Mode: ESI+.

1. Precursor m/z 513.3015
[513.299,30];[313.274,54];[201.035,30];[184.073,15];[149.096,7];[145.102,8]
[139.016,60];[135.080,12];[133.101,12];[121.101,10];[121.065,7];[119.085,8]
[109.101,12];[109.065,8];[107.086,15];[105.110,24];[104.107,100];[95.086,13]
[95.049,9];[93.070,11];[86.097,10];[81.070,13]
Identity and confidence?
Small ions: 149.096 C10H13O+, 145.102 C11H13+, 135.080 C9H11O+, 133.101 C10H13+, 121.101 C9H13+, 121.065 C8H9O+, 119.085 C9H11+, 109.101 C8H13+, 109.065 C7H9O+, 107.086 C8H11+, 104.107 C5H14NO+, 95.086 C7H11+, 95.049 C6H7O+, 93.070 C7H9+, 86.097 C5H12N+, 81.070 C6H9+. Often a marker: 104.107 (choline); isomers are possible. tR 10.0 min.

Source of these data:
Source given for the study: Ocean Environmental Samples
MS platform: Q Exactive
Method: Q Exactive
Project: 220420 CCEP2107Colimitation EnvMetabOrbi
Tags: Ocean
Repository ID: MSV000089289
